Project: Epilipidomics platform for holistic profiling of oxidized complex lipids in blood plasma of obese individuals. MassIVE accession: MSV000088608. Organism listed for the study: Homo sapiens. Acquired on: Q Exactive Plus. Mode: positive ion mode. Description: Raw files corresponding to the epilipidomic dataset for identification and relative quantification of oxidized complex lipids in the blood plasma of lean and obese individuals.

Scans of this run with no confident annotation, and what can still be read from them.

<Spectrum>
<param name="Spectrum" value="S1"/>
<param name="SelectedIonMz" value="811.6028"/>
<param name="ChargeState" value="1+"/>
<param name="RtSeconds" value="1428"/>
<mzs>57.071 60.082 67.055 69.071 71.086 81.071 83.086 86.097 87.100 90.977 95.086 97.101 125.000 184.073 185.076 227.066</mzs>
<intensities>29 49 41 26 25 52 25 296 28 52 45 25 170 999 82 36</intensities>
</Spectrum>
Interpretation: Likely the lipid PC 38:4 (C46H84NO8P, [M+H]+). What was isolated is the M+1 isotope of that ion.

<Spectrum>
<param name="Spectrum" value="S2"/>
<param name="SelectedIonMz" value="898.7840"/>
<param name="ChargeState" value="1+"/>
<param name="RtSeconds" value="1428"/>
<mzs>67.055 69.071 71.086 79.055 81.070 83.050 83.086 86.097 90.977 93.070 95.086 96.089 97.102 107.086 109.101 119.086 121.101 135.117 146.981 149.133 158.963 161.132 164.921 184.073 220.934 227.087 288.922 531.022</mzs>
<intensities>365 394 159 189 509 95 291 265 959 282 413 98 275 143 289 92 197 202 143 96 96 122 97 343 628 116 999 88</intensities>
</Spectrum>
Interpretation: Fragments with one fitting formula: 119.086 C9H11+, 109.101 C8H13+, 107.086 C8H11+, 97.102 C7H13+, 95.086 C7H11+, 93.070 C7H9+, 86.097 C5H12N+, 83.086 C6H11+, 83.050 C5H7O+, 81.070 C6H9+, 79.055 C6H7+, 71.086 C5H11+, 69.071 C5H9+, 67.055 C5H7+.

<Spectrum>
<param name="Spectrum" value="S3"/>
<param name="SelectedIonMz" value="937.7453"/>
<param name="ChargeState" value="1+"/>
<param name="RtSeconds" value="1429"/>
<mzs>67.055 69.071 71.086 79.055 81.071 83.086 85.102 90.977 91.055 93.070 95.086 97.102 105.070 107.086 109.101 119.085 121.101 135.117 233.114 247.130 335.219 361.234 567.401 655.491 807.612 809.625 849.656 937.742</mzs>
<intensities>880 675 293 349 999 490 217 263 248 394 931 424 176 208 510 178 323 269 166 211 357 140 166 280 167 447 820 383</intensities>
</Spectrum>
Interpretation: Best ion formula, uncertain: C57H102NaO8+.
Peak assignments: 67.055 = C5H7+; 69.071 = C5H9+; 71.086 = C5H11+; 79.055 = C6H7+; 81.071 = C6H9+; 83.086 = C6H11+; 85.102 = C6H13+; 91.055 = C7H7+; 93.070 = C7H9+; 95.086 = C7H11+; 97.102 = C7H13+; 105.070 = C8H9+; 107.086 = C8H11+; 109.101 = C8H13+; 119.085 = C9H11+; 807.612 = C49H84NaO7+ (loss of C8H18O); 937.742 = precursor

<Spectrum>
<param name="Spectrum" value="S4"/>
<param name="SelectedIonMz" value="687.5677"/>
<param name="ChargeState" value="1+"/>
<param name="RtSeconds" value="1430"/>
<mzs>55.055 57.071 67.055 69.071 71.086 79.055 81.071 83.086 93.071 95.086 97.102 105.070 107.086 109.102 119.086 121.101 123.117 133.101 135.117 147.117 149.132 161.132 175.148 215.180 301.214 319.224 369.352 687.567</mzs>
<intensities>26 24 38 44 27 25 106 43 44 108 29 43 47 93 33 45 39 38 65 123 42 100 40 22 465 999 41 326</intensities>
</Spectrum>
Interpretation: Best ion formula, uncertain: C45H76NaO3+.

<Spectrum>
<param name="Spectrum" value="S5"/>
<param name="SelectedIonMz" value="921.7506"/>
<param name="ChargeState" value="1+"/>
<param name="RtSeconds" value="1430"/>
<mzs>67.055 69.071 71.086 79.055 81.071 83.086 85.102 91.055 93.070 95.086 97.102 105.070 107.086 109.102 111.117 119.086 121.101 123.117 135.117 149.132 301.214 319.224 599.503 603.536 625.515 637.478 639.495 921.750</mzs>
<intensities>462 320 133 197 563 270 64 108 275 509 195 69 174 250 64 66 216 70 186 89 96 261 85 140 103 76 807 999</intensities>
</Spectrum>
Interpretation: Best ion formula, uncertain: C57H102NaO7+. Class: Glycerolipids.
Peak assignments: 67.055 = C5H7+; 69.071 = C5H9+; 71.086 = C5H11+; 79.055 = C6H7+; 81.071 = C6H9+; 83.086 = C6H11+; 85.102 = C6H13+; 91.055 = C7H7+; 93.070 = C7H9+; 95.086 = C7H11+; 97.102 = C7H13+; 105.070 = C8H9+; 107.086 = C8H11+; 109.102 = C8H13+; 111.117 = C8H15+; 119.086 = C9H11+; 599.503 = C37H68NaO4+; 921.750 = precursor

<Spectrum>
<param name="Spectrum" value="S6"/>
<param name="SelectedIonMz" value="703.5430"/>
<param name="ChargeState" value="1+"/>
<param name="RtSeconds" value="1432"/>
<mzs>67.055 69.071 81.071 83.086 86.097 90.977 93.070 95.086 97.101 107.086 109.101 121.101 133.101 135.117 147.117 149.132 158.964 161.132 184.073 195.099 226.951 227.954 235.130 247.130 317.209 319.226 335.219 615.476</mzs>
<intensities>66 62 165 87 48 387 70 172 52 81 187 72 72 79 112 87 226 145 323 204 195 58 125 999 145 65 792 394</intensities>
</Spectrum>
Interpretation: Fragments with one fitting formula: 109.101 C8H13+, 107.086 C8H11+, 97.101 C7H13+, 95.086 C7H11+, 93.070 C7H9+, 83.086 C6H11+, 81.071 C6H9+.

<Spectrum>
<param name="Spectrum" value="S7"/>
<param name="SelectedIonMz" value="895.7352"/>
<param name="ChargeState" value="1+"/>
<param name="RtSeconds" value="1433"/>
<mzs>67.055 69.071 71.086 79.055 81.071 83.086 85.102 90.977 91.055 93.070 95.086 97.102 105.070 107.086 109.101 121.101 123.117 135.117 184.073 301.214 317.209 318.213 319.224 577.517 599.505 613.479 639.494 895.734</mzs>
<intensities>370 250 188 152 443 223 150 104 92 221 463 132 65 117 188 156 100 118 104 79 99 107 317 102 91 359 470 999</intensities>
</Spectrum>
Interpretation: Fragments with one fitting formula: 109.101 C8H13+, 107.086 C8H11+, 105.070 C8H9+, 97.102 C7H13+, 95.086 C7H11+, 93.070 C7H9+, 91.055 C7H7+, 85.102 C6H13+, 83.086 C6H11+, 81.071 C6H9+, 79.055 C6H7+, 71.086 C5H11+, 69.071 C5H9+. Often a marker: 91.055 (benzyl or tropylium); isomers are possible.

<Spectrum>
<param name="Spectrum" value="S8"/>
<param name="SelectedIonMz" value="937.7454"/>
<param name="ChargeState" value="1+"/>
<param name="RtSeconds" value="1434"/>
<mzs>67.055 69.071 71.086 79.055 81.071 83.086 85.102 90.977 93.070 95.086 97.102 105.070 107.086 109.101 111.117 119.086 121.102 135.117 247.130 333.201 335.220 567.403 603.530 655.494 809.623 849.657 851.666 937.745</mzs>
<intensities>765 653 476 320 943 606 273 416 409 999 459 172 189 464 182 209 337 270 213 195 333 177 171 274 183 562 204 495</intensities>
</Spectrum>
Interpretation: Best ion formula, uncertain: C57H102NaO8+.
Peak assignments: 67.055 = C5H7+; 69.071 = C5H9+; 71.086 = C5H11+; 79.055 = C6H7+; 81.071 = C6H9+; 83.086 = C6H11+; 85.102 = C6H13+; 93.070 = C7H9+; 95.086 = C7H11+; 97.102 = C7H13+; 105.070 = C8H9+; 107.086 = C8H11+; 109.101 = C8H13+; 111.117 = C8H15+; 119.086 = C9H11+; 567.403 = C34H56NaO5+; 937.745 = precursor

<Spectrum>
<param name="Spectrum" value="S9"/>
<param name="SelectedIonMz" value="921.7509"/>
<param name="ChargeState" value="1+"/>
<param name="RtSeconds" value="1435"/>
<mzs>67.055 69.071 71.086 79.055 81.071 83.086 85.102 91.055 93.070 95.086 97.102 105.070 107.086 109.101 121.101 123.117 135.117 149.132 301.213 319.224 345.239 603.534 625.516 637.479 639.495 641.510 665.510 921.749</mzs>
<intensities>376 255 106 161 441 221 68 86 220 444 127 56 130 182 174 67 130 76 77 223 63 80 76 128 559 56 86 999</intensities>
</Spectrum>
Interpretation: Fragments with one fitting formula: 109.101 C8H13+, 107.086 C8H11+, 105.070 C8H9+, 97.102 C7H13+, 95.086 C7H11+, 93.070 C7H9+, 91.055 C7H7+, 85.102 C6H13+, 83.086 C6H11+, 81.071 C6H9+, 79.055 C6H7+, 71.086 C5H11+, 69.071 C5H9+. Often a marker: 91.055 (benzyl or tropylium); isomers are possible.

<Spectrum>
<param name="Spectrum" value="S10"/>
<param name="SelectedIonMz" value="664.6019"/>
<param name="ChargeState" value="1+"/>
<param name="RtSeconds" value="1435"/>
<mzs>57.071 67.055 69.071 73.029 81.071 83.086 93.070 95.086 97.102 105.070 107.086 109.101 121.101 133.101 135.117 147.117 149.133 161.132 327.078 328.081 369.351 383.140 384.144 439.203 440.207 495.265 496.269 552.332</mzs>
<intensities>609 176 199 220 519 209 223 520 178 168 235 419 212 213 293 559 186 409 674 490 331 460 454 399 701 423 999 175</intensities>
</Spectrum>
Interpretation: Best ion formula, uncertain: C45H78NO2+. Class: Steroids and steroid derivatives.
Peak assignments: 57.071 = C4H9+; 67.055 = C5H7+; 69.071 = C5H9+; 73.029 = C3H5O2+; 81.071 = C6H9+; 83.086 = C6H11+; 93.070 = C7H9+; 95.086 = C7H11+; 97.102 = C7H13+; 105.070 = C8H9+; 107.086 = C8H11+; 109.101 = C8H13+; 161.132 = C12H17+

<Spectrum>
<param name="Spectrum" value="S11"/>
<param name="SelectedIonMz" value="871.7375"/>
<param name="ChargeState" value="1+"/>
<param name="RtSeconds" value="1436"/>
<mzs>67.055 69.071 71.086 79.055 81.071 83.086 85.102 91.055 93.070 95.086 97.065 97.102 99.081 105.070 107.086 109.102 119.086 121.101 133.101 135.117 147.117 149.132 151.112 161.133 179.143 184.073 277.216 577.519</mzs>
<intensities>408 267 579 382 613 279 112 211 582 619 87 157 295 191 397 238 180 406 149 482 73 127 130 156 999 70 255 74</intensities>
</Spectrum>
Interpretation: Likely formula C55H98O7 ([M+H]+, ion C55H99O7+). Class: Glycerolipids. A better scan would help confirm this.
Peak assignments: 67.055 = C5H7+; 69.071 = C5H9+; 71.086 = C5H11+; 79.055 = C6H7+; 81.071 = C6H9+; 83.086 = C6H11+; 85.102 = C6H13+; 91.055 = C7H7+; 93.070 = C7H9+; 95.086 = C7H11+; 97.065 = C6H9O+; 97.102 = C7H13+; 99.081 = C6H11O+; 105.070 = C8H9+; 107.086 = C8H11+; 109.102 = C8H13+; 119.086 = C9H11+; 151.112 = C10H15O+; 161.133 = C12H17+; 179.143 = C12H19O+

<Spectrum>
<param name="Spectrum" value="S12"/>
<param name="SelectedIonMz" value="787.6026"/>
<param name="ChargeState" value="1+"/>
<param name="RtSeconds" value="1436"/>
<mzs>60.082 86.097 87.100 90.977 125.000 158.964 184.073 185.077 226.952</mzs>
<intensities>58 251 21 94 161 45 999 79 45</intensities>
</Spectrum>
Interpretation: Composition C44H85NO8P+; not identified further. Class: Glycerophospholipids. What was isolated is the M+1 isotope of that ion.

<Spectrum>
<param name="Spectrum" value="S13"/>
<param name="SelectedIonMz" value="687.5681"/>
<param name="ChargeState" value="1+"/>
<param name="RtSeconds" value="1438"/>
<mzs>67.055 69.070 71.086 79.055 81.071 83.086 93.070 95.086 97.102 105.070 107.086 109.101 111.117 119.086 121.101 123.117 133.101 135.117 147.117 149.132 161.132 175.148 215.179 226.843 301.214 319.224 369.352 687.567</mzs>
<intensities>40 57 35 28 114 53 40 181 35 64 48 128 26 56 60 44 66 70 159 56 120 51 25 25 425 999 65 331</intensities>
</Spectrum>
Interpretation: Best ion formula, uncertain: C45H76NaO3+.

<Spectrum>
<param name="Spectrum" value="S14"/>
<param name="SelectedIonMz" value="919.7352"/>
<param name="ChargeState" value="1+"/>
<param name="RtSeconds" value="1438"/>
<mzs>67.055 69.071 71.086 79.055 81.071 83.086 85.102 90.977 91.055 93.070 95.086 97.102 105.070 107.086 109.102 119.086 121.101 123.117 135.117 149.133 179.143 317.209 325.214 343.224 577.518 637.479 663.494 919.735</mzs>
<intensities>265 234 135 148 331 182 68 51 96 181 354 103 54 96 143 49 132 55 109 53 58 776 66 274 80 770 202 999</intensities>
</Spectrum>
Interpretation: Composition C57H100NaO7+; not identified further. Class: Glycerolipids.
Peak assignments: 67.055 = C5H7+; 69.071 = C5H9+; 71.086 = C5H11+; 79.055 = C6H7+; 81.071 = C6H9+; 83.086 = C6H11+; 85.102 = C6H13+; 91.055 = C7H7+; 93.070 = C7H9+; 95.086 = C7H11+; 97.102 = C7H13+; 105.070 = C8H9+; 107.086 = C8H11+; 109.102 = C8H13+; 119.086 = C9H11+; 179.143 = C12H19O+; 325.214 = C20H30NaO2+; 577.518 = C35H70NaO4+; 919.735 = precursor

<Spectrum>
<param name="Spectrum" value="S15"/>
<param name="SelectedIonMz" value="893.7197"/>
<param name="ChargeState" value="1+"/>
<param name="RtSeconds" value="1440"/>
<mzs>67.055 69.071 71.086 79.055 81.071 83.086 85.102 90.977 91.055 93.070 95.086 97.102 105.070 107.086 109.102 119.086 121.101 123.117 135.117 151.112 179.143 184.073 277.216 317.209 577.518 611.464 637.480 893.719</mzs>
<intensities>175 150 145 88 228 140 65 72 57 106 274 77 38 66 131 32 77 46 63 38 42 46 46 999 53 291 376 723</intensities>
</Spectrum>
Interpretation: Composition C55H98NaO7+; not identified further.

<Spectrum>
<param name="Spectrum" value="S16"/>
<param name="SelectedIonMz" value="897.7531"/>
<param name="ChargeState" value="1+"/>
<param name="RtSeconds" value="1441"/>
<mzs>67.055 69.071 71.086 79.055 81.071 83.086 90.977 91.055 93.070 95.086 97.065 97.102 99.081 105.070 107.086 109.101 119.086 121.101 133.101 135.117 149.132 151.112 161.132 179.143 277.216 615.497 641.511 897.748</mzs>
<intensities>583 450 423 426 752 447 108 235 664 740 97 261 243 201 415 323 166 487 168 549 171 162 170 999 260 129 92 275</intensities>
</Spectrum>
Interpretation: Best ion formula, uncertain: C57H101O7+.
Peak assignments: 67.055 = C5H7+; 69.071 = C5H9+; 71.086 = C5H11+; 79.055 = C6H7+; 81.071 = C6H9+; 83.086 = C6H11+; 91.055 = C7H7+; 93.070 = C7H9+; 95.086 = C7H11+; 97.065 = C6H9O+; 97.102 = C7H13+; 99.081 = C6H11O+; 105.070 = C8H9+; 107.086 = C8H11+; 109.101 = C8H13+; 119.086 = C9H11+; 151.112 = C10H15O+; 179.143 = C12H19O+; 897.748 = precursor

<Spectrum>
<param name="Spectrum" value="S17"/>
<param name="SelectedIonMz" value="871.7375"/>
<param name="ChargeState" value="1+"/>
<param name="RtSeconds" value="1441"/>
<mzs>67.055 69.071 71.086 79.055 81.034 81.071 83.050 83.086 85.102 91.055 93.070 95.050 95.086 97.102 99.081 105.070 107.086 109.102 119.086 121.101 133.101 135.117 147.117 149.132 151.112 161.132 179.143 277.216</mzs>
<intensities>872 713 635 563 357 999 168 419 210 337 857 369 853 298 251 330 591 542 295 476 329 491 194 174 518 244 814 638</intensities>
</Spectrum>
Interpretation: Likely formula C55H98O7 ([M+H]+, ion C55H99O7+). Class: Glycerolipids. A better scan would help confirm this.
Peak assignments: 67.055 = C5H7+; 69.071 = C5H9+; 71.086 = C5H11+; 79.055 = C6H7+; 81.034 = C5H5O+; 81.071 = C6H9+; 83.050 = C5H7O+; 83.086 = C6H11+; 85.102 = C6H13+; 91.055 = C7H7+; 93.070 = C7H9+; 95.050 = C6H7O+; 95.086 = C7H11+; 97.102 = C7H13+; 99.081 = C6H11O+; 105.070 = C8H9+; 107.086 = C8H11+; 109.102 = C8H13+; 119.086 = C9H11+; 151.112 = C10H15O+; 161.132 = C12H17+; 179.143 = C12H19O+

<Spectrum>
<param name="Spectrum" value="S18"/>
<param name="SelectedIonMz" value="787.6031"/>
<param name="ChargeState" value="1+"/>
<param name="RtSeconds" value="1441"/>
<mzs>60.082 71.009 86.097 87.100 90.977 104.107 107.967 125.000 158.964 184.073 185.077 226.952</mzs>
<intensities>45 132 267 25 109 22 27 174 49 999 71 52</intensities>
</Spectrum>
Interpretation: Composition C44H85NO8P+; not identified further. Class: Glycerophospholipids. What was isolated is the M+1 isotope of that ion.

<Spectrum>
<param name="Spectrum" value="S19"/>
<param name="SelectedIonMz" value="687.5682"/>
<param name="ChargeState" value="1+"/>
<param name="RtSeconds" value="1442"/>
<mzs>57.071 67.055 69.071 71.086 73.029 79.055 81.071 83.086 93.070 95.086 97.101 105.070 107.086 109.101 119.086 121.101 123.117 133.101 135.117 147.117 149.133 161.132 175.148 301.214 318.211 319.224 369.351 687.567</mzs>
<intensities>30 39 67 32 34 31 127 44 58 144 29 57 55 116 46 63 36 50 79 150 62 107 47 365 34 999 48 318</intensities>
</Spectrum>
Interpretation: Best ion formula, uncertain: C45H76NaO3+.
